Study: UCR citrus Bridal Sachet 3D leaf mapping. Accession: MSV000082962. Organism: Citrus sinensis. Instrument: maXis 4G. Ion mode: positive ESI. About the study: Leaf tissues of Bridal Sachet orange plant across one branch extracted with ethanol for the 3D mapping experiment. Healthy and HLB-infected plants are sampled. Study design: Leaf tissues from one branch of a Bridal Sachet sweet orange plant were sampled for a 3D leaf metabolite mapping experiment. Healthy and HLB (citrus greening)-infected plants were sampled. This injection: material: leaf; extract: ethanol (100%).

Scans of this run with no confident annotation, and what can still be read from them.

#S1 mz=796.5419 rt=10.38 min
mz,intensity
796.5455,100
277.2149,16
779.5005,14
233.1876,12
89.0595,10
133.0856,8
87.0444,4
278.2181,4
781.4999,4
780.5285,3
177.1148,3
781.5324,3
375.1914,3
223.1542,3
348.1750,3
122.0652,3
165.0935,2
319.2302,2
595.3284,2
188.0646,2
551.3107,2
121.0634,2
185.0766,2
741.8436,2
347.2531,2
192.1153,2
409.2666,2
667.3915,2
Tentative composition C40H78NO14+. This scan alone may not settle the call. Confidence 0.82.
Structure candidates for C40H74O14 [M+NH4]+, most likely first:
  Triton X-100.13, CC(C)(C)CC(C)(C)c1ccc(OCCOCCOCCOCCOCCOCCOCCOCCOCCOCCOCCOCCOCCO)cc1, p=11%
  CCCCCCCCc1ccc(OCCOCCOCCOCCOCCOCCOCCOCCOCCOCCOCCOCCOCCO)cc1, p=8%
  none of these, p=81%
Peaks:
  87.0444 = C4H7O2+
  89.0595 = C4H9O2+
  121.0634 = C8H9O+
  133.0856 = C6H13O3+
  223.1542 = C10H23O5+
  233.1876 = C16H25O+
  277.2149 = C18H29O2+
  348.1750 = C26H22N+
  375.1914 = C25H27O3+
  595.3284 = C28H51O13+
  667.3915 = C32H59O14+
  796.5455 = C40H78NO14+ precursor

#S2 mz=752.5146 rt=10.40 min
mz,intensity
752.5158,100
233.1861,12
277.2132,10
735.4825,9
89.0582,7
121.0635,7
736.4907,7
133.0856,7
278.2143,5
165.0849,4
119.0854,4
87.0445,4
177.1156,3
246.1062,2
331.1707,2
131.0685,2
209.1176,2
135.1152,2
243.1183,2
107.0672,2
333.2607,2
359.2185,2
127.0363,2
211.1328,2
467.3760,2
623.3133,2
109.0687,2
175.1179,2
Tentative composition C38H74NO13+. Confidence 0.59.
Peaks:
  87.0445 = C4H7O2+
  89.0582 = C4H9O2+
  119.0854 = C9H11+
  121.0635 = C8H9O+
  131.0685 = C6H11O3+
  133.0856 = C6H13O3+
  135.1152 = C10H15+
  209.1176 = C12H17O3+
  211.1328 = C12H19O3+
  277.2132 = C18H29O2+
  333.2607 = C18H37O5+
  359.2185 = C22H31O4+
  735.4825 = C38H71O13+ (NH3 lost)
  752.5158 = C38H74NO13+ precursor

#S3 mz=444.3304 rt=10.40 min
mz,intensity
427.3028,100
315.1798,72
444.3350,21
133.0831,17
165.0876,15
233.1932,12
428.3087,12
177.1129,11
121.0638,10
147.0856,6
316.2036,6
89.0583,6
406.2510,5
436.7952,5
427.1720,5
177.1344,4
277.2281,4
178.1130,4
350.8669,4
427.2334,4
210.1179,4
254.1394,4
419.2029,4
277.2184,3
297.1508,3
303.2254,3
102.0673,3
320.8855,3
Likely CC(C)(C)CC(C)(C)c1ccc(OCCOCCOCCOCCOCCO)cc1 (C24H42O6, [M+NH4]+). This scan alone may not settle the call. Confidence 0.72.
Structure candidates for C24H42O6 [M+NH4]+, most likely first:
  CC(C)(C)CC(C)(C)c1ccc(OCCOCCOCCOCCOCCO)cc1, p=72%
  none of these, p=28%
Peaks:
  121.0638 = C8H9O+
  315.1798 = C16H27O6+ from *c1ccc(OCCOCCOCCOCCOCCO)cc1
  427.3028 = C24H43O6+ (NH3 lost)
  444.3350 = C24H46NO6+ precursor

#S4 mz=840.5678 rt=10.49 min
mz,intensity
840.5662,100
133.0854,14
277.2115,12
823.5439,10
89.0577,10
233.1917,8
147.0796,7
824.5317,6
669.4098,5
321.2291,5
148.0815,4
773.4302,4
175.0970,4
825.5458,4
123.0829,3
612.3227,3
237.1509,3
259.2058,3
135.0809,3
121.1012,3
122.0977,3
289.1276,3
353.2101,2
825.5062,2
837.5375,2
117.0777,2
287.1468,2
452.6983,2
Tentative composition C42H82NO15+.

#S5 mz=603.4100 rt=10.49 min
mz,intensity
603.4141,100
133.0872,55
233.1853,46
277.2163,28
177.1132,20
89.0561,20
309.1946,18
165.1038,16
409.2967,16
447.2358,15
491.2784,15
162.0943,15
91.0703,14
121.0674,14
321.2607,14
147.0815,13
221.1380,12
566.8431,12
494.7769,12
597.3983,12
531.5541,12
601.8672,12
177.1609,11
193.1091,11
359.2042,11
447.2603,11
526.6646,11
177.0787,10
Tentative composition C32H59O10+. Some main peaks are unassigned, so the spectrum may be mixed.

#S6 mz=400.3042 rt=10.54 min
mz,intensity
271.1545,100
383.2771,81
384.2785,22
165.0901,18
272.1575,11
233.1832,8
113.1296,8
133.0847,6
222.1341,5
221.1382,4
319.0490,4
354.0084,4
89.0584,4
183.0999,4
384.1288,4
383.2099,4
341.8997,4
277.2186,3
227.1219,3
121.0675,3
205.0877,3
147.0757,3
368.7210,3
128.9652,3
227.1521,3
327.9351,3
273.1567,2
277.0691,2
Tentatively Triton X-45(n=4), CC(C)(C)CC(C)(C)c1ccc(OCCOCCOCCOCCO)cc1 (C22H38O5, [M+NH4]+). Likely class: Benzene and substituted derivatives. Confidence 0.66.
Structure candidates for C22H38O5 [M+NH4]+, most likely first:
  Triton X-45(n=4), CC(C)(C)CC(C)(C)c1ccc(OCCOCCOCCOCCO)cc1, p=66%
  CCCCCC(C)(C)c1ccc(OCCOCCOCCOCCO)cc1, p=3%
  none of these, p=31%
Peaks:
  165.0901 = C10H13O2+
  183.0999 = C10H15O3+
  222.1341 = C9H20NO5+
  271.1545 = C14H23O5+
  383.2771 = C22H39O5+ (NH3 lost)

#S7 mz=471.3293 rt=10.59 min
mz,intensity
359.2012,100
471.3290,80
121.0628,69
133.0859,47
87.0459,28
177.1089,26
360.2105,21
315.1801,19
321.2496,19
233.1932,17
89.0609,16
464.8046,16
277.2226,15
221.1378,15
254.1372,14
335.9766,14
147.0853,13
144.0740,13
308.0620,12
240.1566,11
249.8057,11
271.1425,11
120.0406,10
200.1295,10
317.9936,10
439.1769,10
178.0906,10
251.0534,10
Tentative composition C26H47O7+. This scan alone may not settle the call.

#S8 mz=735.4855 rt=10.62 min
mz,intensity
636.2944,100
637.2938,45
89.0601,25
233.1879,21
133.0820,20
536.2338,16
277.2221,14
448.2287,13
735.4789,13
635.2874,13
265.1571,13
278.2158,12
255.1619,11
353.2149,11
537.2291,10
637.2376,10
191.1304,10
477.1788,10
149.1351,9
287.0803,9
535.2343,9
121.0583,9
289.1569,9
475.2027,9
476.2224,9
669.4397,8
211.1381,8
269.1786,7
Tentative composition C38H71O13+. This scan alone may not settle the call. Some main peaks are unassigned, so the spectrum may be mixed.

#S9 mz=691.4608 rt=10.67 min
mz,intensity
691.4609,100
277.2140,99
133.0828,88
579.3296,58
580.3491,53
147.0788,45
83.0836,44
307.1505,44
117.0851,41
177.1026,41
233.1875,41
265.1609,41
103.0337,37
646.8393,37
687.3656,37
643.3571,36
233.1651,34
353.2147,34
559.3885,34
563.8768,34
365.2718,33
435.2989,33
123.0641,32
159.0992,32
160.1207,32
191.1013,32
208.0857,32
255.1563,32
Tentative composition C36H67O12+. This scan alone may not settle the call.

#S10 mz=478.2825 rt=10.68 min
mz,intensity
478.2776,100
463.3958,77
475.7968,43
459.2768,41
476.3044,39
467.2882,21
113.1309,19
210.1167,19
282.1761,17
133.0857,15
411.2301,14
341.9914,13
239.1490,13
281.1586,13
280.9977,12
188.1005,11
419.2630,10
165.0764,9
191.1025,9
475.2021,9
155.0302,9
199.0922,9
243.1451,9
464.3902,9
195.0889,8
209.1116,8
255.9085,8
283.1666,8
By mass alone: 113.1309 C8H17+.

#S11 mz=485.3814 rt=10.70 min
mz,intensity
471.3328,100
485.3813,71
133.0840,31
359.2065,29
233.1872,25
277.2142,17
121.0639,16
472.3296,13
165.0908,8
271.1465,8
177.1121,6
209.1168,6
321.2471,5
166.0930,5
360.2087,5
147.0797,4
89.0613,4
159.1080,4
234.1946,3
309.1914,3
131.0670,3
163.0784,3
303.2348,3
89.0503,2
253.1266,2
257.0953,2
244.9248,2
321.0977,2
Ion formula C26H54NaO6+; adduct and structure open. This ion alone may not settle the call. Some main peaks are unassigned, so the spectrum may be mixed.

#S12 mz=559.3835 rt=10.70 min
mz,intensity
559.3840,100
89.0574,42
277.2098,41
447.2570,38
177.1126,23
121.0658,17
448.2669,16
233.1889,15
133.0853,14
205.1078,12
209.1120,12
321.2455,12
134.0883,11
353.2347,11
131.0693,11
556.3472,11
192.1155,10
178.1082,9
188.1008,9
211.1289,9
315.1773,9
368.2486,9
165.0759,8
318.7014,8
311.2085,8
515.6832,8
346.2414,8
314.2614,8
Ion formula C30H55O9+; adduct and structure open. This scan alone may not settle the call.

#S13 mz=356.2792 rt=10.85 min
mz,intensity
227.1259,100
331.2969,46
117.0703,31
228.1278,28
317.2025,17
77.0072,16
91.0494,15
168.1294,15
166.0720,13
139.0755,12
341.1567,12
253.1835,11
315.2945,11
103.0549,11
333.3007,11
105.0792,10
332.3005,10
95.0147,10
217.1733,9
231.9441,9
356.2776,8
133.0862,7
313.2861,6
Tentative composition C20H38NO4+. This scan alone may not settle the call. Some main peaks are unassigned, so the spectrum may be mixed.

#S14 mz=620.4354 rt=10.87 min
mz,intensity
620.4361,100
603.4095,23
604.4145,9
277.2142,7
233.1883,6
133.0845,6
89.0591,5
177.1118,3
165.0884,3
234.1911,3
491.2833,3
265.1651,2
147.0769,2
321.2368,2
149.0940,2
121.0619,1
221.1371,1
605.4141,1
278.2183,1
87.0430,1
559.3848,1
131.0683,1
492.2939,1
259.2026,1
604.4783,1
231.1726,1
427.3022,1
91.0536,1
Tentatively Igepal CA, CC(C)(C)CC(C)(C)c1ccc(OCCOCCOCCOCCOCCOCCOCCOCCOCCO)cc1 (C32H58O10, [M+NH4]+). Confidence 0.59.
Structure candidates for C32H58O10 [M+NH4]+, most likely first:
  Igepal CA, CC(C)(C)CC(C)(C)c1ccc(OCCOCCOCCOCCOCCOCCOCCOCCOCCO)cc1, p=59%
  CCCCCCCCc1ccc(OCCOCCOCCOCCOCCOCCOCCOCCOCCO)cc1, p=13%
  none of these, p=28%
Peaks:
  87.0430 = C4H7O2+
  89.0591 = C4H9O2+
  133.0845 = C6H13O3+
  149.0940 = C10H13O+
  177.1118 = C8H17O4+
  221.1371 = C10H21O5+
  233.1883 = C16H25O+
  265.1651 = C12H25O6+
  277.2142 = C18H29O2+
  491.2833 = C24H43O10+
  559.3848 = C30H55O9+ (C2H7NO lost)
  603.4095 = C32H59O10+ (NH3 lost)
  620.4361 = C32H62NO10+ precursor

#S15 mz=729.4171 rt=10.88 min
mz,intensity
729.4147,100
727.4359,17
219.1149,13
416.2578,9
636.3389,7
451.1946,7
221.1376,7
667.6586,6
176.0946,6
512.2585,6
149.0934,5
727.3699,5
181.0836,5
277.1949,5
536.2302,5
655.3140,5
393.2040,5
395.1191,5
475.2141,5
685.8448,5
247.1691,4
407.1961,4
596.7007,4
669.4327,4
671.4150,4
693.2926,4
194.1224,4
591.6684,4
Ion formula C36H66KO12+; adduct and structure open. This ion alone may not settle the call.

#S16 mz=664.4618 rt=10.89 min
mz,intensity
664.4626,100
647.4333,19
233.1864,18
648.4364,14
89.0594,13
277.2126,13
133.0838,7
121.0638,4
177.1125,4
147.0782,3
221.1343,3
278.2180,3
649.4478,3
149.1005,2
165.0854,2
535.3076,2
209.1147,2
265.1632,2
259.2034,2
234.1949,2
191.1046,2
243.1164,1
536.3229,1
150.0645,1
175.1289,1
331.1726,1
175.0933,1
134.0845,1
Tentatively Oxtoxynol-10, CC(C)(C)CC(C)(C)c1ccc(OCCOCCOCCOCCOCCOCCOCCOCCOCCOCCO)cc1 (C34H62O11, [M+NH4]+). Confidence 0.58.
Structure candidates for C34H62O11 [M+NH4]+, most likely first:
  Oxtoxynol-10, CC(C)(C)CC(C)(C)c1ccc(OCCOCCOCCOCCOCCOCCOCCOCCOCCOCCO)cc1, p=58%
  CCCCCCCCc1ccc(OCCOCCOCCOCCOCCOCCOCCOCCOCCOCCO)cc1, p=10%
  CCCCCC(C)(C)c1ccc(OCCOCCOCCOCCOCCOCCOCCOCCOCCOCCO)cc1, p=4%
  none of these, p=28%
Peaks:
  89.0594 = C4H9O2+
  121.0638 = C8H9O+
  133.0838 = C6H13O3+
  177.1125 = C8H17O4+
  191.1046 = C12H15O2+
  209.1147 = C12H17O3+
  243.1164 = C19H15+
  259.2034 = C18H27O+
  265.1632 = C12H25O6+
  277.2126 = C18H29O2+
  331.1726 = C16H27O7+
  535.3076 = C26H47O11+
  647.4333 = C34H63O11+ (NH3 lost)
  664.4626 = C34H66NO11+ precursor

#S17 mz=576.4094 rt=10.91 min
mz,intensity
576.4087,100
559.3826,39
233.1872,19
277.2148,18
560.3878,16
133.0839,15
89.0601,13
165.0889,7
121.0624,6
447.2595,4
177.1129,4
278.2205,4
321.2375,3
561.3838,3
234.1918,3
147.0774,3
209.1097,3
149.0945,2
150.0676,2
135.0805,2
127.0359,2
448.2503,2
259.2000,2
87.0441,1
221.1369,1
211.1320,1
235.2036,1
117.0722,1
Likely Anapoe-X-114, CC(C)(C)CC(C)(C)c1ccc(OCCOCCOCCOCCOCCOCCOCCOCCO)cc1 (C30H54O9, [M+NH4]+). Confidence 0.74.
Structure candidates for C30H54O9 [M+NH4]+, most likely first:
  Anapoe-X-114, CC(C)(C)CC(C)(C)c1ccc(OCCOCCOCCOCCOCCOCCOCCOCCO)cc1, p=74%
  CCCCCCCCc1ccc(OCCOCCOCCOCCOCCOCCOCCOCCO)cc1, p=4%
  none of these, p=22%
Peaks:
  89.0601 = C4H9O2+ from *CCOCCO
  133.0839 = C6H13O3+ from *CCOCCOCCO
  135.0805 = C9H11O+
  149.0945 = C10H13O+
  165.0889 = C10H13O2+
  177.1129 = C8H17O4+ from *CCOCCOCCOCCO
  233.1872 = C16H25O+ from *CCOc1ccc(C(C)(C)CC(C)(C)C)cc1
  277.2148 = C18H29O2+ from *CCOCCOc1ccc(C(C)(C)CC(C)(C)C)cc1
  447.2595 = C22H39O9+ from *c1ccc(OCCOCCOCCOCCOCCOCCOCCOCCO)cc1
  448.2503 = C21H38NO9+
  559.3826 = C30H55O9+ (NH3 lost)
  576.4087 = C30H58NO9+ precursor

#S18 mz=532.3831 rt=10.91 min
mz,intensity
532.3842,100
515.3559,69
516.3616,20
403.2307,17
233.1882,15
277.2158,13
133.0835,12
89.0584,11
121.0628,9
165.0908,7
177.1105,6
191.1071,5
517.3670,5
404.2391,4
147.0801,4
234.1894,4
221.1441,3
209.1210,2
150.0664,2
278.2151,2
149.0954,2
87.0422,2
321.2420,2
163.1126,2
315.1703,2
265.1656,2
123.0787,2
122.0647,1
Likely CC(C)(C)CC(C)(C)c1ccc(OCCOCCOCCOCCOCCOCCOCCO)cc1 (C28H50O8, [M+NH4]+). Likely class: Benzene and substituted derivatives. Confidence 0.75.
Structure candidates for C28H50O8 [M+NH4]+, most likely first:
  CC(C)(C)CC(C)(C)c1ccc(OCCOCCOCCOCCOCCOCCOCCO)cc1, p=75%
  CCCCCC(C)(C)c1ccc(OCCOCCOCCOCCOCCOCCOCCO)cc1, p=4%
  none of these, p=21%
Peaks:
  147.0801 = C10H11O+
  165.0908 = C10H13O2+
  191.1071 = C12H15O2+
  233.1882 = C16H25O+ from *CCOc1ccc(C(C)(C)CC(C)(C)C)cc1
  277.2158 = C18H29O2+ from *CCOCCOc1ccc(C(C)(C)CC(C)(C)C)cc1
  403.2307 = C20H35O8+ from *c1ccc(OCCOCCOCCOCCOCCOCCOCCO)cc1
  515.3559 = C28H51O8+ (NH3 lost)
  532.3842 = C28H54NO8+ precursor

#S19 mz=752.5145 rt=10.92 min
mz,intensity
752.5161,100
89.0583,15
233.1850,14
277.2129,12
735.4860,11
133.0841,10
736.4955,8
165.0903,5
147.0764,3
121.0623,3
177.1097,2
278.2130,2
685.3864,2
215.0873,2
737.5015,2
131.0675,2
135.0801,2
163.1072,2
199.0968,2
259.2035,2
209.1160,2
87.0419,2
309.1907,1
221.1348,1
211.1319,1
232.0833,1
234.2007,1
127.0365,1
Likely formula C38H70O13 ([M+NH4]+, ion C38H74NO13+). This scan alone may not settle the call. Confidence 0.83.
Structure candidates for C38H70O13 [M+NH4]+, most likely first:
  CC(C)(C)CC(C)(C)c1ccc(OCCOCCOCCOCCOCCOCCOCCOCCOCCOCCOCCOCCO)cc1, p=42%
  CCCCCCCCc1ccc(OCCOCCOCCOCCOCCOCCOCCOCCOCCOCCOCCOCCO)cc1, p=12%
  none of these, p=46%
Peaks:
  89.0583 = C4H9O2+
  133.0841 = C6H13O3+
  135.0801 = C9H11O+
  165.0903 = C10H13O2+
  199.0968 = C10H15O4+
  209.1160 = C12H17O3+
  211.1319 = C12H19O3+
  259.2035 = C18H27O+
  277.2129 = C18H29O2+
  278.2130 = C17H28NO2+
  309.1907 = C14H29O7+
  735.4860 = C38H71O13+ (NH3 lost)
  752.5161 = C38H74NO13+ precursor
